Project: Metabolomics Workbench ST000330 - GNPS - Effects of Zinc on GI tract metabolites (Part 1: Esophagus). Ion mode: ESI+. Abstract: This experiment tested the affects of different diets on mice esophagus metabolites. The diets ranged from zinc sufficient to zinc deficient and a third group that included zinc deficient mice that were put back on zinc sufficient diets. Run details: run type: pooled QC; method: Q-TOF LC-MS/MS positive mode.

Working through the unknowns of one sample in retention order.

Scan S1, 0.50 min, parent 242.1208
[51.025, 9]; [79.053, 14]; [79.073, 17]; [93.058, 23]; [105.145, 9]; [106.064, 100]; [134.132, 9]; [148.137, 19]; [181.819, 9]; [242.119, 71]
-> Ion formula probably C12H20NO2S+. Class: Benzene and substituted derivatives.
Peaks:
- 242.119: C12H20NO2S+ precursor
- 106.064: C7H8N+
- 79.053: C6H7+

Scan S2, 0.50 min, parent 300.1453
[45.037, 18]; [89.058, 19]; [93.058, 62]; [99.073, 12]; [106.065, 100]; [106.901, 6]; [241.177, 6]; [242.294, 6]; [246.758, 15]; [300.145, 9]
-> Formula: undetermined. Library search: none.

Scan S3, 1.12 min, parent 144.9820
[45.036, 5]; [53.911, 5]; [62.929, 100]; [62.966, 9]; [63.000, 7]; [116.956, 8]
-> Reads as inorganic or metal-containing ion.

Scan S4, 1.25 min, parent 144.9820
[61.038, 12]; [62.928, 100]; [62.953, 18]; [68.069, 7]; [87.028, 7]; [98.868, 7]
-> Reads as inorganic or metal-containing ion.

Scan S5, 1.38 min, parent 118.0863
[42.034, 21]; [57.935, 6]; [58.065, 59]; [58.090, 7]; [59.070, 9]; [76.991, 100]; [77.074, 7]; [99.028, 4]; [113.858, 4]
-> The ion is C5H12NO2+. Much of the strong signal is not assigned to this ion.

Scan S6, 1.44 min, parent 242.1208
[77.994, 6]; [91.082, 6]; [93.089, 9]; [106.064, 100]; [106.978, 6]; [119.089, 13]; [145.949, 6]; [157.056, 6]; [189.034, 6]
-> Ion C12H20NO2S+, likely [M+H]+ of C12H19NO2S; structure open. Class: Benzene and substituted derivatives.
Peaks:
- 119.089: C6H15S+
- 106.064: C7H8N+

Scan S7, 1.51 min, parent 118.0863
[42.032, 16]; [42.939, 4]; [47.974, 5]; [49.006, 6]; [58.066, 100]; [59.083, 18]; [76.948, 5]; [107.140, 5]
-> Ion formula probably C5H12NO2+.

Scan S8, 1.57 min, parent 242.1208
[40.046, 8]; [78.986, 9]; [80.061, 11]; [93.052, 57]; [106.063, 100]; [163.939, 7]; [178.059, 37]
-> Ion formula probably C12H20NO2S+. This scan alone may not settle the call. Much of the strong signal is not assigned to this ion.

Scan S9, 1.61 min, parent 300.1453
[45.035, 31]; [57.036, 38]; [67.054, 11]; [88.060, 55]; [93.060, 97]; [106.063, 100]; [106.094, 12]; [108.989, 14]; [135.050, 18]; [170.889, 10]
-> Formula: undetermined. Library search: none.

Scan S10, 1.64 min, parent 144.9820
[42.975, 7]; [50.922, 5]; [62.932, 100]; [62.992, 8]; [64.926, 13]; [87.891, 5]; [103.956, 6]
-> Reads as inorganic or metal-containing ion.

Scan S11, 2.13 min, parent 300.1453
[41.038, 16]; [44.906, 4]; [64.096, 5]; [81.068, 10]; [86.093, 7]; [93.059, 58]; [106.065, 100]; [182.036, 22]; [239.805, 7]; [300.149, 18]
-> Formula: undetermined. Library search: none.

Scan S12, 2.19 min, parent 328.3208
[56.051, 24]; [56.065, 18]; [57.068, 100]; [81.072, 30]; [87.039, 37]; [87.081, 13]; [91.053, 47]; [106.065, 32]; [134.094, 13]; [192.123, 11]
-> The ion is C20H42NO2+.

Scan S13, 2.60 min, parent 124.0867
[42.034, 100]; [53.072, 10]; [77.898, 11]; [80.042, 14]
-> Ion C6H10N3+, likely [M+H]+ of C6H9N3; structure open.
Peaks:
- 42.034: C2H4N+ (loss of C4H6N2)
Chance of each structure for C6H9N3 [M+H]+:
- benzene-1,3,5-triamine, Nc1cc(N)cc(N)c1 (28%)
- none of these (72%)

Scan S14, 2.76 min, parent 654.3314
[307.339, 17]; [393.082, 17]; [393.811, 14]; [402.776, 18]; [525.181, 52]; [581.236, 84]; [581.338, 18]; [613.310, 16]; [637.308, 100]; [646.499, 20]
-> Ion formula probably C33H54NO8P2+. This spectrum alone may not be enough to confirm it.

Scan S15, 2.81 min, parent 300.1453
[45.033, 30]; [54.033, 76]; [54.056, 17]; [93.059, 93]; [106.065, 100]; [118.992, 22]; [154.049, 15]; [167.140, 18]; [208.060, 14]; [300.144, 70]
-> Formula: undetermined. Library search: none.

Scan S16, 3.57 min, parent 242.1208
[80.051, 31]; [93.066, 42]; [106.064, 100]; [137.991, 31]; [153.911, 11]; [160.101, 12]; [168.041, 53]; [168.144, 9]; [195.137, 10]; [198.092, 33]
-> Ion C12H20NO2S+, likely [M+H]+ of C12H19NO2S; structure open. Much of the strong signal is not assigned to this ion.

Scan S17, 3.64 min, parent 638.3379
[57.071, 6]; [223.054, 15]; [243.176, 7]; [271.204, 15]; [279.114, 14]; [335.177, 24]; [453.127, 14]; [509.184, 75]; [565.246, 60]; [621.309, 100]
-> Ion formula probably C33H54NO7P2+.
Peaks:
- 621.309: C33H51O7P2+ (loss of NH3)
- 565.246: C29H43O7P2+ (loss of C4H11N)
- 509.184: C25H35O7P2+
- 335.177: C26H23+
- 279.114: C22H15+
- 271.204: C19H27O+
Chance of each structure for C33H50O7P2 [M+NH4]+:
- CC(C)(C)c1ccc(OP2OCC3(CO2)COP(=O)(Oc2ccc(C(C)(C)C)cc2C(C)(C)C)OC3)c(C(C)(C)C)c1 (39%)
- none of these (61%)

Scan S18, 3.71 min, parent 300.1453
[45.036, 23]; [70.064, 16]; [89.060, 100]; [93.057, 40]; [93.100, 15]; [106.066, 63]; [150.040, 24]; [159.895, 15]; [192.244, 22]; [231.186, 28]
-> Formula: undetermined. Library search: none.

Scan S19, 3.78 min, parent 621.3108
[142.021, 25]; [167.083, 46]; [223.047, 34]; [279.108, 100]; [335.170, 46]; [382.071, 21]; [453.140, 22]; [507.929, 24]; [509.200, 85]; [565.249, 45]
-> The ion is C33H51O7P2+. This scan alone may not settle the call.

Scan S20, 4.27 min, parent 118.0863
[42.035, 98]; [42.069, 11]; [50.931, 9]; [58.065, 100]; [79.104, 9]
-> The ion is C5H12NO2+. Much of the strong signal is not assigned to this ion.

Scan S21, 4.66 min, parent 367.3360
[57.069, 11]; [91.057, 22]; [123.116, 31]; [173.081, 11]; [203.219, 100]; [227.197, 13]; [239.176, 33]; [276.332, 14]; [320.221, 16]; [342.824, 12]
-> Formula: undetermined. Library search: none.

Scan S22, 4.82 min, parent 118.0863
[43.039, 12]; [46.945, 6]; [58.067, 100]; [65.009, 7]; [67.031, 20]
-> Ion formula probably C5H12NO2+. Much of the strong signal is not assigned to this ion.

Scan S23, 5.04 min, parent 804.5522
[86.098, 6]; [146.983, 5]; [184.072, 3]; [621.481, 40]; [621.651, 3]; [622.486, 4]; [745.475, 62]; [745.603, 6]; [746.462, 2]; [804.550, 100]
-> Ion C44H80NNaO8P+, likely [M+Na]+ of C44H80NO8P; structure open. Class: Glycerophospholipids.
Peaks:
- 804.550: C44H80NNaO8P+ precursor
- 745.475: C41H71NaO8P+ (loss of C3H9N)
- 146.983: C4H4O4P+

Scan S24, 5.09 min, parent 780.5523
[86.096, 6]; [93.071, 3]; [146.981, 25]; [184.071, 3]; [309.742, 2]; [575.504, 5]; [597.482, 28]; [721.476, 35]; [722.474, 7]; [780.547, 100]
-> Tentatively the lipid PC 34:2 (C42H80NO8P, [M+Na]+).
Peaks:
- 780.547: C42H80NNaO8P+ precursor
- 721.476: C39H71NaO8P+ (loss of C3H9N)
- 575.504: C40H65NO+•
- 146.981: C2H5NaO4P+
- 86.096: C5H12N+

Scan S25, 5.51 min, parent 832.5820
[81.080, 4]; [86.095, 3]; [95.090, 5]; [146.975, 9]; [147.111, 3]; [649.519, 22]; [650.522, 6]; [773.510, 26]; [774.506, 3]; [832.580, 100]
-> Ion formula probably C46H84NNaO8P+.

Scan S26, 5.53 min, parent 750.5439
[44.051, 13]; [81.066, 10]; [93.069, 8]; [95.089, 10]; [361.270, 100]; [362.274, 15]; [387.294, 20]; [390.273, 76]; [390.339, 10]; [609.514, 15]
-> The ion is C43H77NO7P+.

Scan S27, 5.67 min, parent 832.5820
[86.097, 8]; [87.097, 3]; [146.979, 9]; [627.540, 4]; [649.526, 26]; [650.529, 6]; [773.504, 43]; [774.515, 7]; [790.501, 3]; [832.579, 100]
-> Ion formula probably C46H84NNaO8P+. Class: Glycerophospholipids.
Peaks:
- 832.579: C46H84NNaO8P+ precursor
- 774.515: C43H76NaO8P+•
- 773.504: C43H75NaO8P+ (loss of C3H9N)
- 649.526: C38H75NaO4P+
- 86.097: C5H12N+

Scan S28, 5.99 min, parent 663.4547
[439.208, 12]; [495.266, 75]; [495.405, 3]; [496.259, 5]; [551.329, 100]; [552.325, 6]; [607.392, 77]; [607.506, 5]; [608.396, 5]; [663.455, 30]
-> Ion formula probably C42H64O4P+. Another ion of the same compound would help confirm this.

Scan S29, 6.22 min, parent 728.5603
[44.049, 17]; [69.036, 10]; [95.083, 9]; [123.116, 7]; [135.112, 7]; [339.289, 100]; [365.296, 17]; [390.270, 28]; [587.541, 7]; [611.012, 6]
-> Ion C41H79NO7P+, likely [M+H]+ of C41H78NO7P; structure open. Class: Glycerophospholipids.
Peaks:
- 339.289: C24H37N+•
- 123.116: C9H15+
- 44.049: C2H6N+

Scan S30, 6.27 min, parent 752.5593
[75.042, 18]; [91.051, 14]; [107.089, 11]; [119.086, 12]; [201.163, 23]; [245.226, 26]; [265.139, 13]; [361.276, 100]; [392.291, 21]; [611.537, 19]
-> The ion is C43H79NO7P+.

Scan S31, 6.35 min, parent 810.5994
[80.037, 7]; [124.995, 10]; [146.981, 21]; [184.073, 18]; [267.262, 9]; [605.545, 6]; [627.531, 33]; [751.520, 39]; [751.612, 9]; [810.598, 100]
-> Ion formula probably C46H85NO8P+.

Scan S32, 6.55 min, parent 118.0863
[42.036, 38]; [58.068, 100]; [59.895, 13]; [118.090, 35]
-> The ion is C5H12NO2+. Much of the strong signal is not assigned to this ion.

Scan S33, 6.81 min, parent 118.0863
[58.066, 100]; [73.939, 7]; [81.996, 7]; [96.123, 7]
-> The ion is C5H12NO2+.

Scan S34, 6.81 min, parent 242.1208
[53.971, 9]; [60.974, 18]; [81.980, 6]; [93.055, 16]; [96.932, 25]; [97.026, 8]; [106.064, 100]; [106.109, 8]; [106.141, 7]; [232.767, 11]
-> Ion C12H20NO2S+, likely [M+H]+ of C12H19NO2S; structure open. Class: Benzene and substituted derivatives.
Peaks:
- 106.064: C7H8N+
- 60.974: CHOS+
